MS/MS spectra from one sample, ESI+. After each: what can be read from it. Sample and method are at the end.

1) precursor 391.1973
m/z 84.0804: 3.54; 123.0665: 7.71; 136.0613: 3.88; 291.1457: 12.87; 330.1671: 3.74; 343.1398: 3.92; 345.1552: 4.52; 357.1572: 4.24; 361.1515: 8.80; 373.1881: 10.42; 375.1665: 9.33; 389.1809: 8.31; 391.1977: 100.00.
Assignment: Ion C19H27N4O5+, likely [M+H]+ of C19H26N4O5; structure open. It comes off at 4.1 min.
Annotated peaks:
  m/z 84.0804 C5H10N+
  m/z 123.0665 C5H7N4+
  m/z 343.1398 C17H19N4O4+
  m/z 345.1552 C17H21N4O4+
  m/z 361.1515 C17H21N4O5+
  m/z 373.1881 C19H25N4O4+
  m/z 375.1665 C18H23N4O5+
  m/z 391.1977 precursor
Possible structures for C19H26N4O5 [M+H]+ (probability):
  COc1cc2c(N(C)C)nc(N3CCC(C(=O)O)CC3)nc2c(OC)c1OC: 0.06
  COc1cc(Cc2cnc(NCCCCC(=O)O)nc2N)cc(OC)c1OC (in silico): 0.04
  COc1cc(Cc2cnc(N)nc2N)cc(OCCCCCC(=O)O)c1OC: 0.03
  not listed: 0.87

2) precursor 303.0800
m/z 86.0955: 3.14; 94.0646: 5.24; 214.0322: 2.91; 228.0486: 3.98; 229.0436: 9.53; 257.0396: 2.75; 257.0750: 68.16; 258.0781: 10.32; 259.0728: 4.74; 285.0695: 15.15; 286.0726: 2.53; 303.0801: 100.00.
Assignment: Ion C15H15N2O3S+, likely [M+H]+ of C15H14N2O3S; structure open. It comes off at 4.1 min.
Annotated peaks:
  m/z 94.0646 C6H8N+
  m/z 214.0322 C12H8NOS+
  m/z 229.0436 C12H9N2OS+
  m/z 257.0750 C14H13N2OS+
  m/z 285.0695 C15H13N2O2S+
  m/z 303.0801 precursor

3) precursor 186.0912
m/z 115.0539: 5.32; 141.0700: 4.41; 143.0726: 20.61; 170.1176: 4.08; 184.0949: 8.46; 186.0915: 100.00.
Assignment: Ion C12H12NO+, likely [M+H]+ of C12H11NO; structure open. It comes off at 4.1 min.
Annotated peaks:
  m/z 115.0539 C9H7+
  m/z 141.0700 C11H9+
  m/z 143.0726 C10H9N+•
  m/z 186.0915 precursor
Possible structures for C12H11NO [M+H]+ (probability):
  Pirfenidone, Cc1ccc(=O)n(-c2ccccc2)c1: 0.13
  not listed: 0.87

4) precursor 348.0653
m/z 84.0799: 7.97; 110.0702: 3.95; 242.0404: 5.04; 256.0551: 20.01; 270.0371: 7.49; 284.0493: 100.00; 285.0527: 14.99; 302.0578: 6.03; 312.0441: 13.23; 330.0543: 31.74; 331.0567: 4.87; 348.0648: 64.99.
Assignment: Precursor loses H2O to 330.0543, 2 H2O to 312.0441, CH2O2 + H2O to 284.0493. By mass alone: 84.0799 C5H10N+. It comes off at 4.2 min.

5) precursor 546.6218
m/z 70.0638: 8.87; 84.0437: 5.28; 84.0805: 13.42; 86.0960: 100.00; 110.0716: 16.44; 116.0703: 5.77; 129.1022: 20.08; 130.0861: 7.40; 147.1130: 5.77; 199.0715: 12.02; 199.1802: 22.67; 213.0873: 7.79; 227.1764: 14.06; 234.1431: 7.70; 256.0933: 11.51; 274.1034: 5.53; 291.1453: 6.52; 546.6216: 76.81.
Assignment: By mass alone: 130.0861 C6H12NO2+, 129.1022 C6H13N2O+, 116.0703 C5H10NO2+, 86.0960 C5H12N+, 84.0805 C5H10N+, 84.0437 C4H6NO+. Commonly read as 86.0960 (leucine or isoleucine immonium), though other structures fit. It comes off at 4.2 min.

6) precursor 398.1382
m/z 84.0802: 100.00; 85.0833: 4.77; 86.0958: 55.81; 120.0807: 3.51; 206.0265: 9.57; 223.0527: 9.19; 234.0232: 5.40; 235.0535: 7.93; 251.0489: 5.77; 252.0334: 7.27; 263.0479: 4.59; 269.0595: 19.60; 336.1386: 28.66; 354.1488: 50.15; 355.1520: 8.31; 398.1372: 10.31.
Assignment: Precursor loses CO2 to 354.1488. By mass alone: 86.0958 C5H12N+, 84.0802 C5H10N+. Commonly read as 86.0958 (leucine or isoleucine immonium), 84.0802 (lysine or pipecolate immonium), though other structures fit. Candidate ion formulas, none certain: C17H24N3O6S+, score 0.38. It comes off at 4.3 min.

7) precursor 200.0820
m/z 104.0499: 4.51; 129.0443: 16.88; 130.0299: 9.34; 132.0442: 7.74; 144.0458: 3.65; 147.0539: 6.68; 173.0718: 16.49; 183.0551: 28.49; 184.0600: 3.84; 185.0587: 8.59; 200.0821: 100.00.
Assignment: Ion C11H10N3O+, likely [M+H]+ of C11H9N3O; structure open. It comes off at 4.4 min.
Annotated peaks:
  m/z 104.0499 C7H6N+
  m/z 129.0443 C8H5N2+
  m/z 132.0442 C8H6NO+
  m/z 147.0539 C8H7N2O+
  m/z 183.0551 C11H7N2O+
  m/z 200.0821 precursor

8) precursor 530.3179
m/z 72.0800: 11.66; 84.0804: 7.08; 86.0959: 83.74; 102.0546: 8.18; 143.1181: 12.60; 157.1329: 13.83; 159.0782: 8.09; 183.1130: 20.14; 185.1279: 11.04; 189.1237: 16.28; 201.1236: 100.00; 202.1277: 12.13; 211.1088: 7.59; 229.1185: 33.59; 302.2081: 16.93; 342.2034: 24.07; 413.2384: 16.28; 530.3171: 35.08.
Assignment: Ion C24H44N5O8+, likely [M+H]+ of C24H43N5O8; structure open. It comes off at 4.7 min.
Annotated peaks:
  m/z 72.0800 C4H10N+
  m/z 84.0804 C5H10N+
  m/z 86.0959 C5H12N+
  m/z 102.0546 C4H8NO2+
  m/z 143.1181 C7H15N2O+
  m/z 157.1329 C8H17N2O+
  m/z 183.1130 C9H15N2O2+
  m/z 185.1279 C9H17N2O2+
  m/z 189.1237 C8H17N2O3+
  m/z 201.1236 C9H17N2O3+
  m/z 229.1185 C10H17N2O4+
  m/z 413.2384 C19H33N4O6+
  m/z 530.3171 precursor

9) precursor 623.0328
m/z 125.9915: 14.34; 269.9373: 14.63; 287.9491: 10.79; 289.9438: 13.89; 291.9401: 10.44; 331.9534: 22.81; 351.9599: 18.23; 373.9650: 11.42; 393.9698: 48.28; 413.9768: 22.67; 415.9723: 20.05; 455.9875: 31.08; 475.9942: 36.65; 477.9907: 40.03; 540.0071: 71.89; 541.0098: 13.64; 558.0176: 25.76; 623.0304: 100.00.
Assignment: Unassigned. It comes off at 4.7 min.

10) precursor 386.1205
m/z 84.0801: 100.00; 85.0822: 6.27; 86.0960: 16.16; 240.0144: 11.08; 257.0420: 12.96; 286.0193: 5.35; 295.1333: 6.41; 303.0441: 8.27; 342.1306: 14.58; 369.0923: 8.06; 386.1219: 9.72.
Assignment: Precursor loses CO2 to 342.1306. Candidate ion formulas, none certain: C16H24N3O4S2+, score 0.60. Assuming C16H24N3O4S2+: assigned ions: 369.0923 C16H21N2O4S2+, 342.1306 C15H24N3O2S2+, 303.0441 C11H15N2O4S2+, 286.0193 C11H12NO4S2+, 257.0420 C10H13N2O2S2+, 240.0144 C10H10NO2S2+, 86.0960 C5H12N+, 84.0801 C5H10N+. It comes off at 4.8 min.

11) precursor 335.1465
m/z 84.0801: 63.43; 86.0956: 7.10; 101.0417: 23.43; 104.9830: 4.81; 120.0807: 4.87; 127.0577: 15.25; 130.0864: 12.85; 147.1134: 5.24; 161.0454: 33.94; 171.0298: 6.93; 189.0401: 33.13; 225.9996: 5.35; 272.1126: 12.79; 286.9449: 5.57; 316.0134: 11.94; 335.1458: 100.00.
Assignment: [M+H]+ of C14H26N2O3S2, probably Lipoyllysine, NC(CCCCNC(=O)CCCCC1CCSS1)C(=O)O. Class: Dithiolanes. It comes off at 4.9 min.
Annotated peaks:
  m/z 84.0801 C5H10N+
  m/z 86.0956 C5H12N+
  m/z 101.0417 C5H9S+
  m/z 104.9830 C3H5S2+
  m/z 120.0807 C8H10N+
  m/z 127.0577 C7H11S+
  m/z 130.0864 C6H12NO2+ from *CCCCC(N)C(=O)O
  m/z 161.0454 C7H13S2+ from *CCCCC1CCSS1
  m/z 171.0298 C8H11S2+
  m/z 189.0401 C8H13OS2+ from *C(=O)CCCCC1CCSS1
  m/z 272.1126 C13H22NOS2+
  m/z 335.1458 precursor
Possible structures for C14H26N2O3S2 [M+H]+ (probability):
  Lipoyllysine, NC(CCCCNC(=O)CCCCC1CCSS1)C(=O)O: 0.71
  6-amino-2-[5-(dithiolan-3-yl)pentanoylamino]hexanoic acid, NCCCCC(NC(=O)CCCCC1CCSS1)C(=O)O: 0.04
  not listed: 0.25

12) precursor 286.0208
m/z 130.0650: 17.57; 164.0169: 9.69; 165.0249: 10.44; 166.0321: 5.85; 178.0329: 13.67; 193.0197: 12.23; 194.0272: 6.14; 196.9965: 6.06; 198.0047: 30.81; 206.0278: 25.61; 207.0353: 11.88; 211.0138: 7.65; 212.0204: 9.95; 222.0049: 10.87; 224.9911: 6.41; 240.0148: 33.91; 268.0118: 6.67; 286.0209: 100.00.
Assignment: Ion C11H12NO4S2+, likely [M+H]+ of C11H11NO4S2; structure open. It comes off at 4.9 min.
Annotated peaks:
  m/z 130.0650 C9H8N+
  m/z 164.0169 C8H6NOS+
  m/z 166.0321 C8H8NOS+
  m/z 193.0197 C9H7NO2S+•
  m/z 194.0272 C9H8NO2S+
  m/z 196.9965 C8H7NOS2+•
  m/z 198.0047 C8H8NOS2+
  m/z 206.0278 C10H8NO2S+
  m/z 207.0353 C10H9NO2S+•
  m/z 212.0204 C9H10NOS2+
  m/z 222.0049 C10H8NOS2+
  m/z 224.9911 C9H7NO2S2+•
  m/z 240.0148 C10H10NO2S2+
  m/z 286.0209 precursor

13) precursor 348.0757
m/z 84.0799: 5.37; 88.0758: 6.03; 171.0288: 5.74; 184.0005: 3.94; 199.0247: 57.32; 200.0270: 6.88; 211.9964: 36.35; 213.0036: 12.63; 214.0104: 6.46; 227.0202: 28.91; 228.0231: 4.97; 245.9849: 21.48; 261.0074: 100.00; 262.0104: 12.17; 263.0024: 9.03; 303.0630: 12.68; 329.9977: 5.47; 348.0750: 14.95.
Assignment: Ion formula probably C14H22NO3S3+. It comes off at 5.0 min.
Annotated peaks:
  m/z 84.0799 C5H10N+
  m/z 88.0758 C4H10NO+
  m/z 171.0288 C8H11S2+
  m/z 199.0247 C9H11OS2+
  m/z 211.9964 C9H8O2S2+•
  m/z 213.0036 C9H9O2S2+
  m/z 227.0202 C10H11O2S2+
  m/z 261.0074 C10H13O2S3+
  m/z 263.0024 C13H11S3+
  m/z 348.0750 precursor

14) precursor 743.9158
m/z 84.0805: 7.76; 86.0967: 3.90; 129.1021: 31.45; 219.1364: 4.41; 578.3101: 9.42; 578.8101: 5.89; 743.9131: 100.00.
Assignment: By mass alone: 86.0967 C5H12N+, 84.0805 C5H10N+. Commonly read as 84.0805 (lysine or pipecolate immonium), though other structures fit. It comes off at 5.3 min.

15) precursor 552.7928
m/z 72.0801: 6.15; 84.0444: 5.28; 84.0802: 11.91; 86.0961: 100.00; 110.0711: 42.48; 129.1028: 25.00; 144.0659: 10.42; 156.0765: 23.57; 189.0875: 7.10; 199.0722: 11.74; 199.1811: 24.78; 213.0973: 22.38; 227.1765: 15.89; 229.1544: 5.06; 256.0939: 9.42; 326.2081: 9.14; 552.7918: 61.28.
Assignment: By mass alone: 144.0659 C6H10NO3+, 129.1028 C6H13N2O+, 86.0961 C5H12N+, 84.0802 C5H10N+, 84.0444 C4H6NO+, 72.0801 C4H10N+. Commonly read as 86.0961 (leucine or isoleucine immonium), though other structures fit. It comes off at 5.3 min.

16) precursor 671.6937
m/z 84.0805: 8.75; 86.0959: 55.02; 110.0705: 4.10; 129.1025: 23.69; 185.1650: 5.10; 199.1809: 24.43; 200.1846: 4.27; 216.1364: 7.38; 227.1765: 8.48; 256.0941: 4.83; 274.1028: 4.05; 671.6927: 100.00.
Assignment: By mass alone: 129.1025 C6H13N2O+, 110.0705 C5H8N3+, 86.0959 C5H12N+, 84.0805 C5H10N+. Commonly read as 86.0959 (leucine or isoleucine immonium), 84.0805 (lysine or pipecolate immonium), though other structures fit. It comes off at 5.5 min.

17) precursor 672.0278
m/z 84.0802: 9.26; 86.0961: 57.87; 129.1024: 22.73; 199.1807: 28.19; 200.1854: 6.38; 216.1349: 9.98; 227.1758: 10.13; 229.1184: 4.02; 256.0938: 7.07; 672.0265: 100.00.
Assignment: By mass alone: 129.1024 C6H13N2O+, 86.0961 C5H12N+, 84.0802 C5H10N+. Commonly read as 86.0961 (leucine or isoleucine immonium), 84.0802 (lysine or pipecolate immonium), though other structures fit. It comes off at 5.5 min.

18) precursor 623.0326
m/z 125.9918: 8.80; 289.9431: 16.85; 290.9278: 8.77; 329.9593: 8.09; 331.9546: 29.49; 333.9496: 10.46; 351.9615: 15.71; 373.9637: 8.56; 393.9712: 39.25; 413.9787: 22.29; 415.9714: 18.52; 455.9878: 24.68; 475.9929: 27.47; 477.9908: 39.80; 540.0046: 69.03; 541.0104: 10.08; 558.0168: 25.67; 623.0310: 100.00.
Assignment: No confident match or formula. It comes off at 5.5 min.

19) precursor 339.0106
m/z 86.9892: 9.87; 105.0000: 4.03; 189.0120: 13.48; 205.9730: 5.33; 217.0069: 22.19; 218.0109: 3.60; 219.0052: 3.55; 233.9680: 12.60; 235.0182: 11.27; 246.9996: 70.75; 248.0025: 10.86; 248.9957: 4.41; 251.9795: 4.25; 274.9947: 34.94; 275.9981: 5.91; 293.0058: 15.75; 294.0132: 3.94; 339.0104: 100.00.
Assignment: Ion formula probably C13H11N2O5S2+. It comes off at 5.5 min.
Annotated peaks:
  m/z 86.9892 C3H3OS+
  m/z 105.0000 C3H5O2S+
  m/z 189.0120 C9H5N2OS+
  m/z 246.9996 C11H7N2OS2+
  m/z 274.9947 C12H7N2O2S2+
  m/z 293.0058 C12H9N2O3S2+
  m/z 339.0104 precursor

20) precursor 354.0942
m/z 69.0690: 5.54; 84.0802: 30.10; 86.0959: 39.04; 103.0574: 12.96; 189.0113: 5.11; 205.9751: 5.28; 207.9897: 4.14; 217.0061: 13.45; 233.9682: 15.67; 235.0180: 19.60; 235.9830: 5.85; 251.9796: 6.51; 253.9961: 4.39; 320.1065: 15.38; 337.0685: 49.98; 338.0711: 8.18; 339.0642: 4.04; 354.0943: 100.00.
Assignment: Precursor loses H2S to 320.1065. Candidate ion formulas, none certain: C15H20N3O3S2+, score 0.64. Assuming C15H20N3O3S2+: fragments: 337.0685 C15H17N2O3S2+, 320.1065 C15H18N3O3S+, 235.9830 C10H6NO2S2+, 235.0180 C10H7N2O3S+, 189.0113 C9H5N2OS+, 103.0574 C5H11S+, 86.0959 C5H12N+, 84.0802 C5H10N+, 69.0690 C5H9+. It comes off at 5.5 min.

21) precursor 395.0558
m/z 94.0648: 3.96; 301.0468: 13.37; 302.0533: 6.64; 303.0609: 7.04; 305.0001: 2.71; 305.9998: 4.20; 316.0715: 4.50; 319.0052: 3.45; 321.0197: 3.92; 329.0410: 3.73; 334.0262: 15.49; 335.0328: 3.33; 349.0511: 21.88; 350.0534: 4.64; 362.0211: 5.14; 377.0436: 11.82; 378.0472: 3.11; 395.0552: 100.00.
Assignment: Precursor loses H2O to 377.0436, CH2O2 to 349.0511, C2H4O2 to 335.0328. By mass alone: 94.0648 C6H8N+. It comes off at 5.9 min.

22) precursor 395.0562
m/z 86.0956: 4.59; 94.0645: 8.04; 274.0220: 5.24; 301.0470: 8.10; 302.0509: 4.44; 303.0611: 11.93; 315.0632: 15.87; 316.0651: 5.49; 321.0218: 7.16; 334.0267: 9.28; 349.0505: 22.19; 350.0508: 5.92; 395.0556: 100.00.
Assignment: Precursor loses CH2O2 to 349.0505. By mass alone: 94.0645 C6H8N+, 86.0956 C5H12N+. Commonly read as 86.0956 (leucine or isoleucine immonium), though other structures fit. It comes off at 6.3 min.

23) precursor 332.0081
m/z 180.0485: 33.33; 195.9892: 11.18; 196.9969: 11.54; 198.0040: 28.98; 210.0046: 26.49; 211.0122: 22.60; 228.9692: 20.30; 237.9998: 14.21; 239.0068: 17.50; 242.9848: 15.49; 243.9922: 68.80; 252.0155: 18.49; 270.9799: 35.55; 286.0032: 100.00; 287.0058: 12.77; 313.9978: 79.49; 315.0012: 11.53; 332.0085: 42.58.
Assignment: Precursor loses H2O to 313.9978, CH2O2 to 286.0032. It comes off at 6.4 min.

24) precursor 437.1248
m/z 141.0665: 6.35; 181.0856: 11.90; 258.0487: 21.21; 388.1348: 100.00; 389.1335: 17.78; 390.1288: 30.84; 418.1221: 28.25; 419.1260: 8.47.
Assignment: Unknown. It comes off at 6.7 min.

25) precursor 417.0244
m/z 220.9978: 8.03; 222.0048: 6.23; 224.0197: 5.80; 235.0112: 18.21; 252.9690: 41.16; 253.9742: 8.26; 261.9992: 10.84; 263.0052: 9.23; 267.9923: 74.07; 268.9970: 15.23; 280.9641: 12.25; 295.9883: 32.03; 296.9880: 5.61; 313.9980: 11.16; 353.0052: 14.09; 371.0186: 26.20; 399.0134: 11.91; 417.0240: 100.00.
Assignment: Precursor loses H2O to 399.0134, CH2O2 to 371.0186. Candidate ion formulas, none certain: C16H15Cl2N2O7+, score 0.37. It comes off at 6.8 min.

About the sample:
Organism or sample type: Burkholderia cenocepacia
Mass spectrometer: impact II
Sample: genotype: wild type; medium: synthetic CF sputum medium (SCFM2); method: positive mode, impact II; strain: J2315
Dataset: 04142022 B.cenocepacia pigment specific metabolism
